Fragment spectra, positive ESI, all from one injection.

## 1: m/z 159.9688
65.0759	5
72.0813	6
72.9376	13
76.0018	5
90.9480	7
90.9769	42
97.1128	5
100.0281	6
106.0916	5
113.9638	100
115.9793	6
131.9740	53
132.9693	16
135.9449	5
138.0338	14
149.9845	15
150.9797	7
Likely inorganic or metal-containing ion. It comes off at 319 s.

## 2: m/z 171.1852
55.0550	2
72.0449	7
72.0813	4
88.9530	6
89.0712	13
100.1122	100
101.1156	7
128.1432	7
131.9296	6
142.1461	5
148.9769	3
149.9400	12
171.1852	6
Ion C10H23N2+, likely [M+H]+ of C10H22N2; structure open. It comes off at 314 s.
Peak formulas, by exact mass: 171.1852 precursor; 128.1432 C8H18N+; 100.1122 C6H14N+; 72.0813 C4H10N+

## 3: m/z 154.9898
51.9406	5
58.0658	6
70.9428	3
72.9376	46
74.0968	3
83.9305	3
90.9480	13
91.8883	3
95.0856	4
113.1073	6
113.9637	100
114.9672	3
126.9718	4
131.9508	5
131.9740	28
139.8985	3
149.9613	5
Likely inorganic or metal-containing ion. It comes off at 313 s.

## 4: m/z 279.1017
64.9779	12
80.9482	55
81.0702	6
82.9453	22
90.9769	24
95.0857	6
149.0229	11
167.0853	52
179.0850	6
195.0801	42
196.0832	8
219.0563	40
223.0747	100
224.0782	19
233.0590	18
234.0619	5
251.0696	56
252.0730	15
By mass alone: 149.0229 C8H5O3+, 95.0857 C7H11+, 81.0702 C6H9+. Formula: undetermined. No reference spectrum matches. It comes off at 321 s.

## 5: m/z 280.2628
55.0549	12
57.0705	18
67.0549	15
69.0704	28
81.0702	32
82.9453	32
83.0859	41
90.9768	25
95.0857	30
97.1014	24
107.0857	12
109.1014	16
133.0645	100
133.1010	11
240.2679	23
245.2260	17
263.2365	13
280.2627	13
Ion formula C18H34NO+; adduct and structure open. It comes off at 310 s.
Peak formulas, by exact mass: 280.2627 precursor; 263.2365 C18H31O+; 245.2260 C18H29+; 133.1010 C10H13+; 109.1014 C8H13+; 107.0857 C8H11+; 97.1014 C7H13+; 95.0857 C7H11+; 83.0859 C6H11+; 81.0702 C6H9+; 69.0704 C5H9+; 67.0549 C5H7+; 57.0705 C4H9+; 55.0549 C4H7+

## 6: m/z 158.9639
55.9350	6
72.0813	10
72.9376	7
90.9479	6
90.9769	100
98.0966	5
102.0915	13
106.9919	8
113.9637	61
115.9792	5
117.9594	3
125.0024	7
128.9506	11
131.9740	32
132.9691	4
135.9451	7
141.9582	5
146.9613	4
Likely inorganic or metal-containing ion. It comes off at 320 s.

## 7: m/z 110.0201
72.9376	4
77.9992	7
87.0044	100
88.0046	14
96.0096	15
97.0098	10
Likely magnesium adduct ion: MgC2H4N3O+. This scan alone may not settle the call. It comes off at 334 s.

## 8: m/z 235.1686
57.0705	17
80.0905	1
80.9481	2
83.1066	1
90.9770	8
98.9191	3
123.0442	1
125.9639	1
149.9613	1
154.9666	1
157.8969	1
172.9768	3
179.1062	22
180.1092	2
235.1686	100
[M+H]+ of C15H22O2, probably 3,5-Ditert-butyl-4-hydroxybenzaldehyde, CC(C)(C)c1cc(C=O)cc(C(C)(C)C)c1O. It comes off at 323 s.
Peak formulas, by exact mass: 235.1686 precursor; 179.1062 C11H15O2+; 123.0442 C7H7O2+; 57.0705 C4H9+
Ranked candidates for C15H22O2 [M+H]+: 3,5-Ditert-butyl-4-hydroxybenzaldehyde, CC(C)(C)c1cc(C=O)cc(C(C)(C)C)c1O, p=86%; 3,5-Di-tert-butylsalicylaldehyde, CC(C)(C)c1cc(C=O)c(O)c(C(C)(C)C)c1, p=8%; something else, p=6%

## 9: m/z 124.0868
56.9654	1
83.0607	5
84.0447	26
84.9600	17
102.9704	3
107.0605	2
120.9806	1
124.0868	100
Tentative composition C6H10N3+. The call may need more than this one scan. It comes off at 306 s.

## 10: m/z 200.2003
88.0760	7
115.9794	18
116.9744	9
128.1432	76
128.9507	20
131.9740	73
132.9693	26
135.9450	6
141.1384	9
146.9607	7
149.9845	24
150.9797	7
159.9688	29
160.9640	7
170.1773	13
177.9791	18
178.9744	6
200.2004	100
Ion formula C12H26NO+; adduct and structure open. This scan alone may not settle the call. Some main peaks are unassigned, so the spectrum may be mixed. It comes off at 307 s.

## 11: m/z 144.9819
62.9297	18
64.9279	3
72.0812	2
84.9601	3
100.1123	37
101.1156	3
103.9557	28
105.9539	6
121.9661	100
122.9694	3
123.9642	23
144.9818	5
Likely inorganic or metal-containing ion. It comes off at 325 s.

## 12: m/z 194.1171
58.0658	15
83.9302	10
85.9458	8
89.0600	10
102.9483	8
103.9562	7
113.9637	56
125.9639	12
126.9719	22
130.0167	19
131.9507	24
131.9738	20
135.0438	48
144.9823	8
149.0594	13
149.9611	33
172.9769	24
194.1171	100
Ion formula C11H16NO2+; adduct and structure open. This scan alone may not settle the call. Some main peaks are unassigned, so the spectrum may be mixed. It comes off at 318 s.

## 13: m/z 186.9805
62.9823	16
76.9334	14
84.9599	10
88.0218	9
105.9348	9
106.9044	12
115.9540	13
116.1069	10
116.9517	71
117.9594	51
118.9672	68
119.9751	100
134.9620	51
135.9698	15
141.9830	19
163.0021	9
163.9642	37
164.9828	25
Likely inorganic or metal-containing ion. It comes off at 307 s.

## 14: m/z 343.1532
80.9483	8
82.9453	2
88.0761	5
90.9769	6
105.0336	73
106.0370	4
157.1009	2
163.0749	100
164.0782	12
[M+H]+ of C20H22O5; best candidate, uncertain: Di(propylene glycol) dibenzoate, CC(COCC(C)OC(=O)c1ccccc1)OC(=O)c1ccccc1. Class: Benzene and substituted derivatives. It comes off at 333 s.
Peak formulas, by exact mass: 163.0749 C10H11O2+; 105.0336 C7H5O+
Ranked candidates for C20H22O5 [M+H]+: Di(propylene glycol) dibenzoate, CC(COCC(C)OC(=O)c1ccccc1)OC(=O)c1ccccc1, p=60%; 2-(2-benzoyloxypropoxy)propyl benzoate, CC(COC(=O)c1ccccc1)OCC(C)OC(=O)c1ccccc1, p=11%; 3-(3-benzoyloxypropoxy)propyl benzoate, O=C(OCCCOCCCOC(=O)c1ccccc1)c1ccccc1, p=10%; 2-(1-benzoyloxypropan-2-yloxy)propyl benzoate, CC(COC(=O)c1ccccc1)OC(C)COC(=O)c1ccccc1, p=9%; something else, p=10%

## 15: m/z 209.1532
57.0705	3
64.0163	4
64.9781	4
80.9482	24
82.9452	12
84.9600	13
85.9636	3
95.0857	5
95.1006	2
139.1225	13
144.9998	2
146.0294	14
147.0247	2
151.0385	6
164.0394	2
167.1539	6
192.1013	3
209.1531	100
Tentative composition C13H21O2+. This scan alone may not settle the call. It comes off at 320 s.

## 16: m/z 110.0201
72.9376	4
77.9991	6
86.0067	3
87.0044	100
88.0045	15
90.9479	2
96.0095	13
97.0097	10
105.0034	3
Likely magnesium adduct ion: MgC2H4N3O+. This scan alone may not settle the call. It comes off at 312 s.

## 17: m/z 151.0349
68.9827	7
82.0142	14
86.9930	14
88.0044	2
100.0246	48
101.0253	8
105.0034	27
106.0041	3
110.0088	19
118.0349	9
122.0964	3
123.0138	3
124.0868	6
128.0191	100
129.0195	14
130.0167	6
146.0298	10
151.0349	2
Likely magnesium adduct ion: MgC5H7N2O2+. It comes off at 327 s.

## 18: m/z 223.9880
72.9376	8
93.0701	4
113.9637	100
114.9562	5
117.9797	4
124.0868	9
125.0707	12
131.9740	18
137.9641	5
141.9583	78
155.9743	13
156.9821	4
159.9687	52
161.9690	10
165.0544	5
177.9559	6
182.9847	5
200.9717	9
Likely inorganic or metal-containing ion. It comes off at 331 s.

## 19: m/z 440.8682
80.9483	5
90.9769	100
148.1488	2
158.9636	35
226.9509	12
Likely inorganic or metal-containing ion. It comes off at 328 s.

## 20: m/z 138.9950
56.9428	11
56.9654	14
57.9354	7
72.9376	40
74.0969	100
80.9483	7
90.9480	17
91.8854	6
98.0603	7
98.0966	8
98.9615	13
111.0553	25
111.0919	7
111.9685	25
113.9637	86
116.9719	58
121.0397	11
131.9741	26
Likely inorganic or metal-containing ion. It comes off at 330 s.

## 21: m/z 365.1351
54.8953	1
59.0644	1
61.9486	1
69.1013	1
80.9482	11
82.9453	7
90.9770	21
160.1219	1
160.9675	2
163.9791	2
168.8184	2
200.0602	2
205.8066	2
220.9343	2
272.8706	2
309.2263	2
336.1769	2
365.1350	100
Ion formula C20H22NaO5+; adduct and structure open. Another ion of the same compound would help confirm this. It comes off at 333 s.

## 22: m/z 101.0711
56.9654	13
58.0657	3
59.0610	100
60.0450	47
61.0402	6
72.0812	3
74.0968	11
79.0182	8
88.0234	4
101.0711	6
Tentative composition C4H9N2O+. It comes off at 312 s.
Peak formulas, by exact mass: 101.0711 precursor; 60.0450 C2H6NO+; 59.0610 C2H7N2+

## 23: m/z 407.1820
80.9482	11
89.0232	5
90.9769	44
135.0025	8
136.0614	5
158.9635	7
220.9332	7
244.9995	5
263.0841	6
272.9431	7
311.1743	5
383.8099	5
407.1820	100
By mass alone: 136.0614 C5H6N5+, 89.0232 C3H5O3+. Formula: undetermined. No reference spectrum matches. It comes off at 323 s.

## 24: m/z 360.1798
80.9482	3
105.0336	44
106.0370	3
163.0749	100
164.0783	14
[M+NH4]+ of C20H22O5; best candidate, uncertain: Di(propylene glycol) dibenzoate, CC(COCC(C)OC(=O)c1ccccc1)OC(=O)c1ccccc1. Class: Benzene and substituted derivatives. It comes off at 333 s.
Peak formulas, by exact mass: 163.0749 C10H11O2+; 105.0336 C7H5O+
Ranked candidates for C20H22O5 [M+NH4]+: Di(propylene glycol) dibenzoate, CC(COCC(C)OC(=O)c1ccccc1)OC(=O)c1ccccc1, p=63%; 2-(2-benzoyloxypropoxy)propyl benzoate, CC(COC(=O)c1ccccc1)OCC(C)OC(=O)c1ccccc1, p=14%; 2-(1-benzoyloxypropan-2-yloxy)propyl benzoate, CC(COC(=O)c1ccccc1)OC(C)COC(=O)c1ccccc1, p=6%; 3-(3-benzoyloxypropoxy)propyl benzoate, O=C(OCCCOCCCOC(=O)c1ccccc1)c1ccccc1, p=4%; something else, p=13%

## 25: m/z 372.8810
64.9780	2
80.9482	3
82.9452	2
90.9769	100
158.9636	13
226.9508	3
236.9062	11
Likely inorganic or metal-containing ion. It comes off at 315 s.

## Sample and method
Organism or sample type: Homo sapiens
Acquired on: Q Exactive
Material: blood plasma
Data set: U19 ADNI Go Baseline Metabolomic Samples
